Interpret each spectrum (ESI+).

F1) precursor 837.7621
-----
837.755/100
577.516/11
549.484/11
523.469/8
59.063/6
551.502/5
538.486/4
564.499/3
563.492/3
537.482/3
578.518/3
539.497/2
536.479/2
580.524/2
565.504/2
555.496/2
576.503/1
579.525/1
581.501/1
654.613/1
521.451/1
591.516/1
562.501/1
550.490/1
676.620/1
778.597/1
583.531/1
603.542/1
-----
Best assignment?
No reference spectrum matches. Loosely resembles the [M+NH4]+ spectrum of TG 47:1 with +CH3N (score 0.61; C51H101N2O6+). Formula: undetermined. tR 10.4 min.

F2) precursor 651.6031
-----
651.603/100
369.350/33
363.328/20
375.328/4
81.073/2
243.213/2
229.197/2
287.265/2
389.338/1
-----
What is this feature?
A weak lead: CE 18:1, C45H78O2, [M+H]+. (p = 0.59). tR 11.0 min.
Peak assignments: 651.603 C45H79O2+ precursor; 375.328 C25H43O2+; 369.350 C27H45+; 363.328 C24H43O2+; 243.213 C18H27+; 229.197 C17H25+

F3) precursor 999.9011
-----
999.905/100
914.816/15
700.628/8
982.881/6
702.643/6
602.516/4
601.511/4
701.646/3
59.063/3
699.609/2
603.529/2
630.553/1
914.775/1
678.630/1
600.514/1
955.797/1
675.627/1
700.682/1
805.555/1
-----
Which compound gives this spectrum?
Tentative composition C63H119N2O6+. This ion alone may not settle the call. (p = 0.53). tR 11.2 min.
Peak assignments: 999.905 C63H119N2O6+ precursor; 982.881 C63H116NO6+ loss of NH3; 914.816 C58H108NO6+ loss of C5H11N; 702.643 C45H84NO4+; 700.682 C43H90NO5+; 700.628 C45H82NO4+; 699.609 C44H79N2O4+; 603.529 C34H71N2O6+; 602.516 C38H68NO4+; 601.511 C34H69N2O6+

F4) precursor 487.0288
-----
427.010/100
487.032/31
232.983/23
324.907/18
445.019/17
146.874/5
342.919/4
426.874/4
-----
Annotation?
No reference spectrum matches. Formula: undetermined. Neutral losses: C2H2O to 445.019, C2H4O2 to 427.010. tR 12.6 min.

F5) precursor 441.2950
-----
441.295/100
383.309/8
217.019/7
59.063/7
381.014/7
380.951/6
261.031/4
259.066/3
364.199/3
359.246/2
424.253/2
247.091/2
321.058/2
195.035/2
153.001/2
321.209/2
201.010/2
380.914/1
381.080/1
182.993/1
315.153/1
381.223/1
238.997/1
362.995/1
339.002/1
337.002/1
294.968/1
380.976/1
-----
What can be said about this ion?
Tentative composition C26H42NaO4+. This ion alone may not settle the call. tR 14.4 min.

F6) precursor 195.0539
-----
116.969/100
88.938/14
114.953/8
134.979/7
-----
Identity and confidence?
Reads as inorganic or metal-containing ion. (p = 0.80). tR 15.1 min.

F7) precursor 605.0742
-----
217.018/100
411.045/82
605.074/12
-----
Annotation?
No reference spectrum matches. Formula candidates: C18H27N2O17P2+ (score 0.08, explains 91%). tR 15.4 min.

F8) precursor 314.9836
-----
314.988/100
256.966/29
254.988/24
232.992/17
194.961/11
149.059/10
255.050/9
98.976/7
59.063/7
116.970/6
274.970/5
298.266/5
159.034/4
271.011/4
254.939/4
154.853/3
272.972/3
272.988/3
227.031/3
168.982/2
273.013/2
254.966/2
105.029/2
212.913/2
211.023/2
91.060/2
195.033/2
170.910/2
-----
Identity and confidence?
Reads as inorganic or metal-containing ion. (p = 0.80). tR 16.3 min.

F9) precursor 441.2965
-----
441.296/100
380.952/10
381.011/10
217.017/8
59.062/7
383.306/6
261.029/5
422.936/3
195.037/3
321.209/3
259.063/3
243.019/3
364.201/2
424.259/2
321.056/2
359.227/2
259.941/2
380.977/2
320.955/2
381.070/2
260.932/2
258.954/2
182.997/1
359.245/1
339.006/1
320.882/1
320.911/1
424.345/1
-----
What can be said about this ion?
Tentative composition C26H42NaO4+. This ion alone may not settle the call. tR 16.5 min.

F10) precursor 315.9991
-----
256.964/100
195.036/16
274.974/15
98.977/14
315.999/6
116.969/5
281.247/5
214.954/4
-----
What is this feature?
Reads as inorganic or metal-containing ion. (p = 0.80). tR 16.9 min.

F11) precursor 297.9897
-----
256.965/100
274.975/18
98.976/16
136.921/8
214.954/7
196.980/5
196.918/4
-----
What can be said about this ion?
Reads as inorganic or metal-containing ion. (p = 0.80). tR 18.2 min.

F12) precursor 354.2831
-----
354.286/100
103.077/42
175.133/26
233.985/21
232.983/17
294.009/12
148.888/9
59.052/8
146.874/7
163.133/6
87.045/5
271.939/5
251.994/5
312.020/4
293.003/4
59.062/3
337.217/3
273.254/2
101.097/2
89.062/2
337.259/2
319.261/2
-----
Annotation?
Likely formula C17H36O6 ([M+NH4]+, ion C17H40NO6+). tR 19.4 min.

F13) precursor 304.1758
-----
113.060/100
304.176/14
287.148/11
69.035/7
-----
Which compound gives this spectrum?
[M+NH4]+ of C14H22O6, probably C=C(C)C(=O)OCCOCCOCCOC(=O)C(=C)C. (p = 0.79). tR 19.5 min.
Candidates for C14H22O6 [M+NH4]+, with the chance of each: C=C(C)C(=O)OCCOCCOCCOC(=O)C(=C)C: 79%; something else: 21%
Peak assignments: 304.176 C14H26NO6+ precursor; 287.148 C14H23O6+ loss of NH3; 113.060 C6H9O2+

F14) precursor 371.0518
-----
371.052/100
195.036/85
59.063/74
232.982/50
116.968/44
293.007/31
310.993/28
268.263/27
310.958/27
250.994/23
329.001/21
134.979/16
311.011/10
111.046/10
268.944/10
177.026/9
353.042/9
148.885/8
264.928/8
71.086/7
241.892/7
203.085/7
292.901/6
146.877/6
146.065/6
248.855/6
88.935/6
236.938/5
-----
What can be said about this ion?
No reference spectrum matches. Formula: undetermined. Neutral losses: H2O to 353.042, C6H6 to 293.007. By mass alone: 71.086 C5H11+. tR 19.8 min.

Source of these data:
Organism: Homo sapiens
Study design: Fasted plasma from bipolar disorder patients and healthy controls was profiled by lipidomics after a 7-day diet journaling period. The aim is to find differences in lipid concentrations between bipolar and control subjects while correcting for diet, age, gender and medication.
Clinical group: bipolar disorder (type I)
Material: fasted plasma
Method: positive mode QTOF
Project: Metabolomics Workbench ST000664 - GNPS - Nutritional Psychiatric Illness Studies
